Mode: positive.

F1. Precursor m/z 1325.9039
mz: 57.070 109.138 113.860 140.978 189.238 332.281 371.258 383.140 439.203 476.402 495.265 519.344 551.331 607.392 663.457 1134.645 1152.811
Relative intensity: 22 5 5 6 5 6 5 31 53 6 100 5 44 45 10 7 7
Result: Likely Tris(2,4-di-tert-butylphenyl)phosphate, CC(C)(C)c1ccc(OP(=O)(Oc2ccc(C(C)(C)C)cc2C(C)(C)C)Oc2ccc(C(C)(C)C)cc2C(C)(C)C)c(C(C)(C)C)c1 (C42H63O4P, [2M+H]+). Class: Organic phosphoric acids and derivatives. Another ion of the same compound would help confirm this. (p = 0.76). Retention 10.7 min.
Annotated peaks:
383.140: C22H24O4P+
371.258: C24H35O3+
57.070: C4H9+

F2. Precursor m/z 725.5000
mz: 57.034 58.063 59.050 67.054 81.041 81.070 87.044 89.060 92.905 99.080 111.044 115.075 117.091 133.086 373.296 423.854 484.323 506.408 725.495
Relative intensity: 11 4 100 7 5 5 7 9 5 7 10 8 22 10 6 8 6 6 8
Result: By mass alone: 133.086 C6H13O3+, 117.091 C6H13O2+, 115.075 C6H11O2+, 111.044 C6H7O2+, 89.060 C4H9O2+, 87.044 C4H7O2+, 81.070 C6H9+, 67.054 C5H7+, 59.050 C3H7O+, 57.034 C3H5O+. Ranked ion formulas (unconfirmed): C44H69O8+ 0.17. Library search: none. Retention 9.7 min.

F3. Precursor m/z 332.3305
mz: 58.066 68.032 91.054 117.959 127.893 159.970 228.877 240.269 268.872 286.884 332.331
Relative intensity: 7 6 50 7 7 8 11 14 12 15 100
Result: [M]+ of C23H42N; probably Benzyl-dimethyl-tetradecylammonium, CCCCCCCCCCCCCC[N+](C)(C)Cc1ccccc1 or a near isomer. Class: Benzene and substituted derivatives. This scan alone may not settle the call. (p = 0.87). Retention 11.0 min.
Annotated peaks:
332.331: precursor
240.269: C16H34N+ (C7H8 lost)
91.054: C7H7+
58.066: C3H8N+
Candidates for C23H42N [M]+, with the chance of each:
0.87 Benzyl-dimethyl-tetradecylammonium, CCCCCCCCCCCCCC[N+](C)(C)Cc1ccccc1
0.13 other

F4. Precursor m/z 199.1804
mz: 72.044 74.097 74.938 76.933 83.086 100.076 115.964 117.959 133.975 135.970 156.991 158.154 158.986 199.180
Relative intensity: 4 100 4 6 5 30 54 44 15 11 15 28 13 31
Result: C11H23N2O+; most likely C11H22N2O as [M+H]+. No structure assigned. Class: Organic carbonic acids and derivatives. (p = 0.74). Retention 9.7 min.
Annotated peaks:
199.180: precursor
158.154: C9H20NO+ (C2H3N lost)
100.076: C5H10NO+ (C6H13N lost)
83.086: C6H11+
74.097: C4H12N+
72.044: C3H6NO+
Candidates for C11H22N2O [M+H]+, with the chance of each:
0.49 3-cyclohexyl-1,1-diethylurea, CCN(CC)C(=O)NC1CCCCC1
0.51 other

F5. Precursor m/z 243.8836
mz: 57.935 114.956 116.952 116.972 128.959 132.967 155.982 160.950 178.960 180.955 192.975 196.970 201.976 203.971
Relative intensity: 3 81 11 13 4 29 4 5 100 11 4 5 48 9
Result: Reads as inorganic or metal-containing ion. (p = 0.80). Retention 10.0 min.

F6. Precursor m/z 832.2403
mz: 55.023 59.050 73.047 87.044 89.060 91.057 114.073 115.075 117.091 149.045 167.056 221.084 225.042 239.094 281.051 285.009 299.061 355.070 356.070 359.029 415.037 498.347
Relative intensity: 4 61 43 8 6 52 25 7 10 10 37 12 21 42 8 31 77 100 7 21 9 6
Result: Reads as siloxane background ion. (p = 0.95). Retention 9.6 min.

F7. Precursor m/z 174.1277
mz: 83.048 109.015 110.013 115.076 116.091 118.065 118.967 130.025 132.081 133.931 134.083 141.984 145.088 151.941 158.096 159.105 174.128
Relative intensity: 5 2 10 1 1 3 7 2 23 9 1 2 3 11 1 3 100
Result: Tentatively 2,2,4-Trimethyl-1,2-dihydroquinoline, CC1=CC(C)(C)Nc2ccccc21 (C12H15N, [M+H]+). Retention 9.9 min.

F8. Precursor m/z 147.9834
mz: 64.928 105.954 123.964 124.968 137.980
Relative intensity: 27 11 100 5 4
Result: Reads as inorganic or metal-containing ion. (p = 0.80). Retention 9.5 min.

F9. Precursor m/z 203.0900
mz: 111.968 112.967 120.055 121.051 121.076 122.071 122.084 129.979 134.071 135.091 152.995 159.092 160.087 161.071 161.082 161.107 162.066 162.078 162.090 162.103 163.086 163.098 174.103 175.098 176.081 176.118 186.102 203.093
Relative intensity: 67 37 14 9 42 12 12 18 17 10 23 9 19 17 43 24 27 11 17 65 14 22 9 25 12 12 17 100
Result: By mass alone: 163.098 C8H11N4+, 161.082 C8H9N4+, 135.091 C8H11N2+, 134.071 C7H8N3+, 122.071 C6H8N3+, 121.076 C7H9N2+, 121.051 C5H5N4+, 120.055 C6H6N3+. No formula scored well. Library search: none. Retention 11.7 min.

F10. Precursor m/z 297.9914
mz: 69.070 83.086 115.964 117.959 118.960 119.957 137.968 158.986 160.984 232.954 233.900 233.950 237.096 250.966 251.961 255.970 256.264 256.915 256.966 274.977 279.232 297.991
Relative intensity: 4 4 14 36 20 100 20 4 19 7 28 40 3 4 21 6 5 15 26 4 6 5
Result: Reads as inorganic or metal-containing ion. (p = 0.80). Retention 9.8 min.

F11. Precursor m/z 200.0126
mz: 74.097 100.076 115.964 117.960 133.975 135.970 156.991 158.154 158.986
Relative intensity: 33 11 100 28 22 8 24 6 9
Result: Reads as inorganic or metal-containing ion. (p = 0.80). Retention 11.4 min.

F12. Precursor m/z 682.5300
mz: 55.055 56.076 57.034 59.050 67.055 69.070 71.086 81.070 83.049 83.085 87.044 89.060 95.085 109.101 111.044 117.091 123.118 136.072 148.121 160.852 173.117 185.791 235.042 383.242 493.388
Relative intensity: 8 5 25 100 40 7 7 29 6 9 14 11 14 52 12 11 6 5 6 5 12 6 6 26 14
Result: By mass alone: 173.117 C9H17O3+, 117.091 C6H13O2+, 111.044 C6H7O2+, 109.101 C8H13+, 95.085 C7H11+, 89.060 C4H9O2+, 87.044 C4H7O2+, 83.085 C6H11+, 83.049 C5H7O+, 81.070 C6H9+, 71.086 C5H11+, 69.070 C5H9+, 67.055 C5H7+, 59.050 C3H7O+, 57.034 C3H5O+, 55.055 C4H7+. Ranked ion formulas (unconfirmed): C36H78NO6P2+ 0.16. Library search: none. Retention 9.6 min.

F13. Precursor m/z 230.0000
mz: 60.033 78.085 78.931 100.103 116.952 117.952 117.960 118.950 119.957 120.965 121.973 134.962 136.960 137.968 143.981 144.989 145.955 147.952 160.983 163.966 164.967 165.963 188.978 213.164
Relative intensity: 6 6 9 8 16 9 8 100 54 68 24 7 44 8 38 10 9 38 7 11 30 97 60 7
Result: Reads as inorganic or metal-containing ion. (p = 0.80). Retention 10.8 min.

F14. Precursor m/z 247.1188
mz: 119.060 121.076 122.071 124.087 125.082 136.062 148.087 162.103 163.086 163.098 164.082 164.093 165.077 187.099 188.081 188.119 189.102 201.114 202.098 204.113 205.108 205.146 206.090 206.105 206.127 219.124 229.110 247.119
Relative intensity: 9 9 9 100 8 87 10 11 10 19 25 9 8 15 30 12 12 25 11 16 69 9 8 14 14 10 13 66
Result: The ion is C12H15N4O2+. This scan alone may not settle the call. (p = 0.91). Retention 11.7 min.
Annotated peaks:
247.119: precursor
219.124: C11H15N4O+ (CO lost)
206.105: C11H14N2O2+•
205.108: C10H13N4O+ (C2H2O lost)
204.113: C11H14N3O+ (HNCO lost)
202.098: C11H12N3O+ (CH3NO lost)
201.114: C11H13N4+ (CH2O2 lost)
189.102: C11H13N2O+ (CH2N2O lost)
188.119: C11H14N3+ (CHNO2 lost)
165.077: C7H9N4O+ (C5H6O lost)
164.082: C8H10N3O+ (C4H5NO lost)
163.098: C8H11N4+ (C4H4O2 lost)
163.086: C9H11N2O+ (C3H4N2O lost)
162.103: C9H12N3+ (C3H3NO2 lost)
148.087: C8H10N3+ (C4H5NO2 lost)
125.082: C5H9N4+
124.087: C6H10N3+
122.071: C6H8N3+
121.076: C7H9N2+
119.060: C7H7N2+

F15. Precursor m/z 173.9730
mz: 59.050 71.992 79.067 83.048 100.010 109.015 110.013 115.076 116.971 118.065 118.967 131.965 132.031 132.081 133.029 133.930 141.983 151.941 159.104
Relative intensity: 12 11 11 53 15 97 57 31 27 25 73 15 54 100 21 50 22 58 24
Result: No formula scored well. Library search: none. Retention 10.7 min.

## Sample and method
Organism or sample type: Mus musculus
Instrument: Q Exactive
Preparation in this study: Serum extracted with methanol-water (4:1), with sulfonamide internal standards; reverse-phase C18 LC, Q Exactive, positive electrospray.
This injection: extract: methanol-water (4:1); treatment: control (no sleep deprivation); strain: C57BL/6N; method: C18 reverse phase, positive mode, Q Exactive; health: healthy; material: serum
Data set: ONR Primary - plasma
